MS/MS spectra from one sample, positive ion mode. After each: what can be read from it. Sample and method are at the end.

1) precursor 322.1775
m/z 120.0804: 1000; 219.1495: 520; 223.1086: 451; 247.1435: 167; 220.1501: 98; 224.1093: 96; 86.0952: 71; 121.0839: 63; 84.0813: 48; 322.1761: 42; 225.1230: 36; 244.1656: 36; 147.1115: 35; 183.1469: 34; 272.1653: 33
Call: Likely Val-Phe-Gly, CC(C)C(N)C(=O)NC(Cc1ccccc1)C(=O)NCC(=O)O or a close isomer (C16H23N3O4, [M+H]+). Likely class: Polypeptides. Retention 1.4 min.
Ranked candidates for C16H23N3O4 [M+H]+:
  Val-Phe-Gly, CC(C)C(N)C(=O)NC(Cc1ccccc1)C(=O)NCC(=O)O 0.77
  something else 0.23
Peaks:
  247.1435 C14H19N2O2+
  223.1086 C11H15N2O3+
  219.1495 C13H19N2O+
  120.0804 C8H10N+
  84.0813 C5H10N+

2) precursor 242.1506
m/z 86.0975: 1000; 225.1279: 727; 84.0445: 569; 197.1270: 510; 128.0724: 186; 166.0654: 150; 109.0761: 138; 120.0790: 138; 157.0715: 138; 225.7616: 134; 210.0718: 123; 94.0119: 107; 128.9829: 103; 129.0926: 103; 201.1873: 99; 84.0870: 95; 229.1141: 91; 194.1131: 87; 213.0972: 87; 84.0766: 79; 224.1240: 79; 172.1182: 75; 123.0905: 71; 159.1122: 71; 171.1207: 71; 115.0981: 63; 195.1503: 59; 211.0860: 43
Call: C11H20N3O3+; most likely C11H19N3O3 as [M+H]+. No structure assigned. Retention 1.4 min.

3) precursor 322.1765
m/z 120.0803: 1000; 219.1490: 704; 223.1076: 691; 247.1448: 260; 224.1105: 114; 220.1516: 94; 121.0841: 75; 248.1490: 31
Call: Likely Val-Phe-Gly, CC(C)C(N)C(=O)NC(Cc1ccccc1)C(=O)NCC(=O)O or a close isomer (C16H23N3O4, [M+H]+). Likely class: Polypeptides. Retention 1.4 min.
Ranked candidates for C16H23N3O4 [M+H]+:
  Val-Phe-Gly, CC(C)C(N)C(=O)NC(Cc1ccccc1)C(=O)NCC(=O)O 0.79
  something else 0.21
Peaks:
  247.1448 C14H19N2O2+
  223.1076 C11H15N2O3+
  219.1490 C13H19N2O+
  120.0803 C8H10N+

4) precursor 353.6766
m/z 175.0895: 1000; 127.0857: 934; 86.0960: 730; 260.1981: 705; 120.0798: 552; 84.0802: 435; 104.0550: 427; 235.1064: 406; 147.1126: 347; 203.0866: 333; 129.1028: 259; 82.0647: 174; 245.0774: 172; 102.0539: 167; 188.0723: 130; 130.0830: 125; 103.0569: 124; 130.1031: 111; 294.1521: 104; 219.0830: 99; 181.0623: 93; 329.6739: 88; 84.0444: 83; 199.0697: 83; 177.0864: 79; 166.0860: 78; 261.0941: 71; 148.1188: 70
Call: Low-mass fragments fit 147.1126 C6H15N2O2+, 129.1028 C6H13N2O+, 102.0539 C4H8NO2+, 86.0960 C5H12N+, 84.0802 C5H10N+, 84.0444 C4H6NO+, 82.0647 C5H8N+. Retention 1.4 min.

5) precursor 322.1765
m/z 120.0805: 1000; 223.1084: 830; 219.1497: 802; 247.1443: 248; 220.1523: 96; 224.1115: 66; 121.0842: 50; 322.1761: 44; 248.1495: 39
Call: Likely Val-Phe-Gly, CC(C)C(N)C(=O)NC(Cc1ccccc1)C(=O)NCC(=O)O or a close isomer (C16H23N3O4, [M+H]+). Retention 1.4 min.
Ranked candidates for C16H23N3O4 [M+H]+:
  Val-Phe-Gly, CC(C)C(N)C(=O)NC(Cc1ccccc1)C(=O)NCC(=O)O 0.79
  something else 0.21
Peaks:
  322.1761 precursor
  247.1443 C14H19N2O2+
  223.1084 C11H15N2O3+
  219.1497 C13H19N2O+
  120.0805 C8H10N+

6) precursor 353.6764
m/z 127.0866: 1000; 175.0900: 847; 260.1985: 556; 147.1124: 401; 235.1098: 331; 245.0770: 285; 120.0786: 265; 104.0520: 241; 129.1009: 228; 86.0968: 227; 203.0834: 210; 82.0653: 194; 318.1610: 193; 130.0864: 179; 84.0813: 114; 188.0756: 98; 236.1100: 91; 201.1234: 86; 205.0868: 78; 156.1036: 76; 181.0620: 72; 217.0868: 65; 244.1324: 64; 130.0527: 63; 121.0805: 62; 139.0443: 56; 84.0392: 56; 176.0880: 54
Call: Low-mass fragments fit 147.1124 C6H15N2O2+, 86.0968 C5H12N+, 84.0813 C5H10N+, 82.0653 C5H8N+. Retention 1.4 min.

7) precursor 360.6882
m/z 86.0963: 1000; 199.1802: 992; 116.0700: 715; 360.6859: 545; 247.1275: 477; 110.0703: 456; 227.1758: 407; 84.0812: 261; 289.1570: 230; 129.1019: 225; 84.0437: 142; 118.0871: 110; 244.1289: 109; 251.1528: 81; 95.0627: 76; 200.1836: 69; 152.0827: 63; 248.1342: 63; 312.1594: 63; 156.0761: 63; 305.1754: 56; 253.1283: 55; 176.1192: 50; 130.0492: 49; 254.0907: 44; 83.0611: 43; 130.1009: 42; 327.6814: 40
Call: Low-mass fragments fit 156.0761 C6H10N3O2+, 118.0871 C5H12NO2+, 116.0700 C5H10NO2+, 86.0963 C5H12N+, 84.0812 C5H10N+, 84.0437 C4H6NO+. Retention 1.4 min.

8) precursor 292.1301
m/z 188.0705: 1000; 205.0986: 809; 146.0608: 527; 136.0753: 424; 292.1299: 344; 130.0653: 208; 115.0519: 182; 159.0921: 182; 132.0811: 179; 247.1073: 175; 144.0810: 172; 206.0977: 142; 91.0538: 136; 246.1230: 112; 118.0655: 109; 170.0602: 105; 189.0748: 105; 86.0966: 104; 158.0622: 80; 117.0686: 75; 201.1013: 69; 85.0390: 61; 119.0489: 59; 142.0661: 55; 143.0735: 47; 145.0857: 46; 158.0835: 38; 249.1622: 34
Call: Likely NC(CO)C(=O)NC(Cc1c[nH]c2ccccc12)C(=O)O or a close isomer (C14H17N3O4, [M+H]+). Retention 1.4 min.
Ranked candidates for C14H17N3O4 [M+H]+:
  NC(CO)C(=O)NC(Cc1c[nH]c2ccccc12)C(=O)O 0.73
  NC(COC(=O)C(N)Cc1c[nH]c2ccccc12)C(=O)O 0.04
  something else 0.23
Peaks:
  292.1299 precursor
  247.1073 C13H15N2O3+
  246.1230 C13H16N3O2+
  201.1013 C12H13N2O+
  188.0705 C11H10NO2+
  170.0602 C11H8NO+
  159.0921 C10H11N2+
  146.0608 C9H8NO+
  144.0810 C10H10N+
  142.0661 C10H8N+
  136.0753 C8H10NO+
  132.0811 C9H10N+
  130.0653 C9H8N+
  119.0489 C8H7O+
  118.0655 C8H8N+
  91.0538 C7H7+
  86.0966 C5H12N+
  85.0390 C3H5N2O+

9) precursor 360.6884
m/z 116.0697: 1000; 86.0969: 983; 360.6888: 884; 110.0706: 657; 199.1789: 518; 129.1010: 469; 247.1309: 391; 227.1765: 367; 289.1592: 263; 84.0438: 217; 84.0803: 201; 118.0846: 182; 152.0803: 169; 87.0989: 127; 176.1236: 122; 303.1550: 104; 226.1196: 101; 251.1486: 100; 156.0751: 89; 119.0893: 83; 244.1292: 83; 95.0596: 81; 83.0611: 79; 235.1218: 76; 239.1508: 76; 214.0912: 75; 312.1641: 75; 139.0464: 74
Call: Low-mass fragments fit 116.0697 C5H10NO2+, 110.0706 C5H8N3+, 95.0596 C5H7N2+, 86.0969 C5H12N+, 84.0803 C5H10N+, 84.0438 C4H6NO+, 83.0611 C4H7N2+. Retention 1.4 min.

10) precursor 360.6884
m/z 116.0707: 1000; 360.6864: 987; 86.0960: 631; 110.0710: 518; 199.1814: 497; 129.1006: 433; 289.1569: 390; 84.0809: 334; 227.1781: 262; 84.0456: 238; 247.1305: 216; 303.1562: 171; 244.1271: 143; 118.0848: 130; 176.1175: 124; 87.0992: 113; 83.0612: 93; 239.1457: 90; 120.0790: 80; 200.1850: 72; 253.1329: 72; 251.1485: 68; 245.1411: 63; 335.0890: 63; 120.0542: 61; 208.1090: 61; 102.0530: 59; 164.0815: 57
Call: Low-mass fragments fit 116.0707 C5H10NO2+, 86.0960 C5H12N+, 84.0809 C5H10N+, 83.0612 C4H7N2+. Retention 1.5 min.

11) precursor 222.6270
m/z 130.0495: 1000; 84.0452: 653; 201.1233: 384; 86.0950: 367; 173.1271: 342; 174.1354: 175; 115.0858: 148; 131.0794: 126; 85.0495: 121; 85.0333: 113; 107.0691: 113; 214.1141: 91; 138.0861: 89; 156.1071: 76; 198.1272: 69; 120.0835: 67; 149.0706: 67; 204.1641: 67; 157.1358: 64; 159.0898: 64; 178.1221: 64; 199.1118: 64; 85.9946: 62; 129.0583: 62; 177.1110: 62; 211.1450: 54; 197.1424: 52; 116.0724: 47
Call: Unknown. Retention 1.5 min.

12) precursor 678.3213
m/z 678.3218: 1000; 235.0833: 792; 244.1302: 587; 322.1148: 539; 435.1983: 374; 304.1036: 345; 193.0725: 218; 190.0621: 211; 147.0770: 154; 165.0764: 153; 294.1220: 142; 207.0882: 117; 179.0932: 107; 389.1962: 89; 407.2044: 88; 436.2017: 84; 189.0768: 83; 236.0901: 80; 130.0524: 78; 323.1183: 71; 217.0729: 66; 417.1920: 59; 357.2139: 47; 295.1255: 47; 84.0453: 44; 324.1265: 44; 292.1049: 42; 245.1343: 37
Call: Ion formula probably C29H44N9O10+. Retention 1.5 min.
Peaks:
  678.3218 precursor
  324.1265 C8H18N7O7+
  235.0833 C10H11N4O3+
  217.0729 C10H9N4O2+
  207.0882 C9H11N4O2+
  193.0725 C8H9N4O2+
  179.0932 C8H11N4O+
  147.0770 C5H11N2O3+
  84.0453 C4H6NO+

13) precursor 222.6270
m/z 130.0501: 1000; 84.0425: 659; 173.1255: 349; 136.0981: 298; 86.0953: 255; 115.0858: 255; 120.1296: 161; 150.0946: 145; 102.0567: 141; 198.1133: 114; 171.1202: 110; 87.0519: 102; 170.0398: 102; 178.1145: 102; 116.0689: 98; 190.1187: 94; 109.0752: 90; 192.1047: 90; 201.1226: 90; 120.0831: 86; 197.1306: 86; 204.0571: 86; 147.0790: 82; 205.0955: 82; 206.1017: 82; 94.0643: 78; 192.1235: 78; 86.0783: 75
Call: Unknown. Retention 1.5 min.

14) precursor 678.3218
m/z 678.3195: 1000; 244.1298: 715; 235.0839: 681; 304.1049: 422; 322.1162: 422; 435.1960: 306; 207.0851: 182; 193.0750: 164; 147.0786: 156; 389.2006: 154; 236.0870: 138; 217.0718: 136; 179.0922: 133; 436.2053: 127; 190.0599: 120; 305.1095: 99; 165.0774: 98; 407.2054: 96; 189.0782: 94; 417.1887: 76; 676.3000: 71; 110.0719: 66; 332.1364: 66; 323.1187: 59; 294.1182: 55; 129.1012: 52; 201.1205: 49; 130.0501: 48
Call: C29H44N9O10+; most likely C29H43N9O10 as [M+H]+. No structure assigned. Retention 1.5 min.
Peaks:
  678.3195 precursor
  193.0750 C13H9N2+
  165.0774 C7H9N4O+
  147.0786 C8H9N3+•
  130.0501 C5H8NO3+
  110.0719 C5H8N3+

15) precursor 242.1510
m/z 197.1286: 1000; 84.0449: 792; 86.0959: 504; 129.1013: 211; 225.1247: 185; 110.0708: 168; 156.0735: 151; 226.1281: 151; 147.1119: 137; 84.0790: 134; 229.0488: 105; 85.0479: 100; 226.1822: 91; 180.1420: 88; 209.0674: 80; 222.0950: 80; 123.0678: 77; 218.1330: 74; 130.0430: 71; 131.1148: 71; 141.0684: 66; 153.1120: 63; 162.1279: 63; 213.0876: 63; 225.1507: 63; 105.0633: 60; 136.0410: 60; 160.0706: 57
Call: C11H20N3O3+; most likely C11H19N3O3 as [M+H]+. No structure assigned. Retention 1.5 min.
Ranked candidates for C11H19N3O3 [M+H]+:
  CC(C)CC1NC(=O)C(CCC(N)=O)NC1=O 0.13
  CCC(C)C(NC(=O)C1CCC(=O)N1)C(N)=O (in silico) 0.08
  CC(C)CNC(=O)CNC1CCC(=O)NC1=O 0.06
  CC(C)CC(NC(=O)C1CCC(=O)N1)C(N)=O 0.05
  something else 0.68
Peaks:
  225.1247 C11H17N2O3+
  197.1286 C10H17N2O2+
  160.0706 C5H10N3O3+
  147.1119 C6H15N2O2+
  129.1013 C6H13N2O+
  110.0708 C5H8N3+
  86.0959 C5H12N+
  84.0449 C4H6NO+

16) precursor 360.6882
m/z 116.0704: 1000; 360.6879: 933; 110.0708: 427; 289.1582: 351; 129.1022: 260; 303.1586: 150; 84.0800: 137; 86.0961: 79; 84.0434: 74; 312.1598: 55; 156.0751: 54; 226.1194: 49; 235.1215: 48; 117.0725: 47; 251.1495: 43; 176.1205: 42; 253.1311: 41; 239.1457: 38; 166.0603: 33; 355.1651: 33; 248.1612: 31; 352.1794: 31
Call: Low-mass fragments fit 116.0704 C5H10NO2+, 110.0708 C5H8N3+, 86.0961 C5H12N+, 84.0800 C5H10N+. Retention 1.5 min.

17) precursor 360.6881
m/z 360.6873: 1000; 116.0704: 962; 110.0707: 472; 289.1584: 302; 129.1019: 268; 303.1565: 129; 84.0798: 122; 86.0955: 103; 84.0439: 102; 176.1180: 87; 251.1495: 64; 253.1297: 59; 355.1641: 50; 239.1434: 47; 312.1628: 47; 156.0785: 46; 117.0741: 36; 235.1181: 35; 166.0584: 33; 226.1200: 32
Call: Low-mass fragments fit 116.0704 C5H10NO2+, 110.0707 C5H8N3+, 86.0955 C5H12N+, 84.0798 C5H10N+, 84.0439 C4H6NO+. Retention 1.6 min.

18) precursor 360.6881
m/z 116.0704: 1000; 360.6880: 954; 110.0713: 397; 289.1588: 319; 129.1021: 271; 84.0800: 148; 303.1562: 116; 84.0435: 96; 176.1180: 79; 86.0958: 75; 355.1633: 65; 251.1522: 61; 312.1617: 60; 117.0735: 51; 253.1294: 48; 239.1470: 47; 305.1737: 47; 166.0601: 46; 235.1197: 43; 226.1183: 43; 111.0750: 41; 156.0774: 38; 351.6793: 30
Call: Low-mass fragments fit 116.0704 C5H10NO2+, 86.0958 C5H12N+, 84.0800 C5H10N+. Retention 1.6 min.

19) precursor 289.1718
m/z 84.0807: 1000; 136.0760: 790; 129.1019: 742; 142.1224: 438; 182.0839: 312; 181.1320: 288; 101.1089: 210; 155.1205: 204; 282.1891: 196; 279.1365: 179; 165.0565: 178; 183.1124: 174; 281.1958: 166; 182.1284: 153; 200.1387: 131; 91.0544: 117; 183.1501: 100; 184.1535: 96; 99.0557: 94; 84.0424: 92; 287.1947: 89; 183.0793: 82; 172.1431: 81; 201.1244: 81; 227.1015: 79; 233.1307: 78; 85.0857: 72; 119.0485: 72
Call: Low-mass fragments fit 91.0544 C7H7+, 84.0807 C5H10N+. Retention 1.6 min.

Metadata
Organism or sample type: Escherichia coli
MS platform: maXis 4G
Preparation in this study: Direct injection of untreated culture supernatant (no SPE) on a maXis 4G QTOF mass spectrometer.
Material: culture supernatant
Extract: untreated, no SPE
Method: direct injection, maXis 4G
Setting: American Gut bloom isolates
Title: AMG Bloom Attack untreated supernatant
